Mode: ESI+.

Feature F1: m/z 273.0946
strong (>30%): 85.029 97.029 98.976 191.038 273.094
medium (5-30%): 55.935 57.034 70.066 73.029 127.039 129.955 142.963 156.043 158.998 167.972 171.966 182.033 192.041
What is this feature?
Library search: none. Formula: undetermined. Precursor loses C3H9NO2 to 182.033. Low-mass fragments fit 97.029 C5H5O2+, 85.029 C4H5O2+, 73.029 C3H5O2+, 70.066 C4H8N+, 57.034 C3H5O+. Commonly read as 70.066 (proline immonium), though other structures fit. The spectrum may be mixed. Retention time: 2.0 min. Energy setting: 40.

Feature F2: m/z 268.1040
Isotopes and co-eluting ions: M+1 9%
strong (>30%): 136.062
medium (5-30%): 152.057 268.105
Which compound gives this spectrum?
[M+H]+ of C10H13N5O4; probably Adenosine, Nc1ncnc2c1ncn2C1OC(CO)C(O)C1O or a near isomer. Confidence 0.70. Retention time: 1.5 min. Energy setting: 40.
Structure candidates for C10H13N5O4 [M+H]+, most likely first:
  Adenosine, Nc1ncnc2c1ncn2C1OC(CO)C(O)C1O: 45%
  other: 55%
Annotated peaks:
  136.062 C5H6N5+ (loss of C5H8O4)
  152.057 C5H6N5O+ (loss of C5H8O3)
  268.105 C10H14N5O4+ (precursor)

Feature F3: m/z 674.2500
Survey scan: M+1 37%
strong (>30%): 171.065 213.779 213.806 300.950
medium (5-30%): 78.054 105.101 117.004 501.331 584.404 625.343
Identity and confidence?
Best ion formula, uncertain: C26H44NO19+. Some main peaks are unassigned, so the spectrum may be mixed. Retention time: 1.9 min. Energy setting: 40.

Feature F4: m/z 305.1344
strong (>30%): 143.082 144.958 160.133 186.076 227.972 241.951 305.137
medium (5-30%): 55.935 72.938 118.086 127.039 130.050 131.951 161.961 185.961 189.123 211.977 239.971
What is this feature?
Ion formula C12H21N2O7+; adduct and structure open. A better scan would help confirm this. Some main peaks are unassigned, so the spectrum may be mixed. The spectrum may be mixed. Retention time: 1.5 min. Energy setting: 40.

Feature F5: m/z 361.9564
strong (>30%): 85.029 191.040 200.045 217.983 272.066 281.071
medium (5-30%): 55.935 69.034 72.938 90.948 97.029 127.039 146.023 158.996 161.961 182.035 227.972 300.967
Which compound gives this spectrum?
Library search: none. Formula: undetermined. Low-mass fragments fit 97.029 C5H5O2+, 85.029 C4H5O2+, 69.034 C4H5O+. The spectrum may be mixed. Retention time: 2.3 min. Energy setting: 40.

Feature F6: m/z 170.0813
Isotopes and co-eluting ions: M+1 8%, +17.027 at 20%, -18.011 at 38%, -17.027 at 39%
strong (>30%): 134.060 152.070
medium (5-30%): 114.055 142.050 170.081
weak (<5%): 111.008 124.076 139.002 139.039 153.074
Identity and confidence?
Likely pyridoxine, Cc1ncc(CO)c(CO)c1O (C8H11NO3, [M+H]+). Confidence 0.87. Retention time: 2.2 min. Energy setting: 40.
Structure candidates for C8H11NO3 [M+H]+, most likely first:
  pyridoxine, Cc1ncc(CO)c(CO)c1O: 87%
  other: 13%
Annotated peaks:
  114.055 C5H8NO2+ (loss of C3H4O)
  134.060 C8H8NO+ (loss of 2 H2O)
  142.050 C6H8NO3+ (loss of C2H4)
  152.070 C8H10NO2+ (loss of H2O)
  170.081 C8H12NO3+ (precursor)

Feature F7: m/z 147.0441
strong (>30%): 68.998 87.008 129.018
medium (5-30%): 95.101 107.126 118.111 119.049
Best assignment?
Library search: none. Formula: undetermined. Precursor loses C6H6 to 68.998. The spectrum may be mixed. Retention time: 2.1 min. Energy setting: 40.

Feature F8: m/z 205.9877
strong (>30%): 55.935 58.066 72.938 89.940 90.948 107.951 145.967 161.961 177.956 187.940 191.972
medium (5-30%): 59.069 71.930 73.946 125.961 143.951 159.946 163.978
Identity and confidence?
Reads as inorganic or metal-containing ion. Confidence 0.80. The spectrum may be mixed. Retention time: 1.7 min. Energy setting: 40.

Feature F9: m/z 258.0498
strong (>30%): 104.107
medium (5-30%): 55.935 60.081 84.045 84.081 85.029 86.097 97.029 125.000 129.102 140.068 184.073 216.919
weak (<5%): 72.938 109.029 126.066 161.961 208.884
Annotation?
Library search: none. Formula: undetermined. Low-mass fragments fit 97.029 C5H5O2+, 85.029 C4H5O2+, 84.045 C4H6NO+. The spectrum may be mixed. Retention time: 1.9 min. Energy setting: 40.

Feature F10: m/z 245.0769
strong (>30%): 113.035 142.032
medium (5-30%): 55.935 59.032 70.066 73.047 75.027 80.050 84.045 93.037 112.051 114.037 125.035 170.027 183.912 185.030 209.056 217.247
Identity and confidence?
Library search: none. Formula: undetermined. Precursor loses C5H8O4 to 113.035. Low-mass fragments fit 125.035 C5H5N2O2+, 113.035 C4H5N2O2+, 84.045 C4H6NO+, 80.050 C5H6N+, 70.066 C4H8N+. Commonly read as 84.045 (glutamate or glutamine fragment), though other structures fit. The spectrum may be mixed. Retention time: 1.8 min. Energy setting: 40.

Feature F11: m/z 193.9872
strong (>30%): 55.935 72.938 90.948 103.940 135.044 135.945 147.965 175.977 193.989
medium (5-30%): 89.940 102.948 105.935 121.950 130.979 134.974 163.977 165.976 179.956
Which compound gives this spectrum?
Reads as inorganic or metal-containing ion. Confidence 0.80. The spectrum may be mixed. Retention time: 2.1 min. Energy setting: 40.

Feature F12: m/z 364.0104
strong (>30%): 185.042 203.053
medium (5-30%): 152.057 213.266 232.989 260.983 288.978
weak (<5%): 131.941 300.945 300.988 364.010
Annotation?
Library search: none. Ranked ion formulas (unconfirmed): C15H15BrN3OS+, score 0.12. Retention time: 2.0 min. Energy setting: 40.

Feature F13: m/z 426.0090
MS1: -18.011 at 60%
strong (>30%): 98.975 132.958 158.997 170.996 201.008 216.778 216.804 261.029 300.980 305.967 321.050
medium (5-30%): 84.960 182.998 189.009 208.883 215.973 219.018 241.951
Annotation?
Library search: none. Formula: undetermined. Retention time: 2.2 min. Energy setting: 40.

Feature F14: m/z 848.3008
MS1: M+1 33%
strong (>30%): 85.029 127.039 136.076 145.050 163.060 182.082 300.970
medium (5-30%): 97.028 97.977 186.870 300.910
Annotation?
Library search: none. Formula: undetermined. Low-mass fragments fit 145.050 C6H9O4+, 127.039 C6H7O3+, 85.029 C4H5O2+. Retention time: 1.5 min. Energy setting: 40.

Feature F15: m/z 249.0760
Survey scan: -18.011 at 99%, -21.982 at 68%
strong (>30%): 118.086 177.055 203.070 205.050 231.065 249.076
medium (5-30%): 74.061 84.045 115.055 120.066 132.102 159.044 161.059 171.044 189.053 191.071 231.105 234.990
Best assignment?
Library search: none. Formula: undetermined. Precursor loses CH2O2 to 203.070. Low-mass fragments fit 132.102 C6H14NO2+, 120.066 C4H10NO3+, 118.086 C5H12NO2+, 115.055 C9H7+, 84.045 C4H6NO+, 74.061 C3H8NO+. Commonly read as 84.045 (glutamate or glutamine fragment), though other structures fit. Retention time: 1.5 min. Energy setting: 40.

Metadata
Sample origin: Triticum aestivum
Acquired on: Thermo Q Exactive HF-X Orbitrap
This injection: method: positive polarity, C18; material: grain; extract: 80% methanol; strain: Zhoumai 22; cultivar: ZM22; chromatography: Reversed phase; Thermo Hypersil GOLD C18 (100 x 2.1mm, 1.9um)
Title: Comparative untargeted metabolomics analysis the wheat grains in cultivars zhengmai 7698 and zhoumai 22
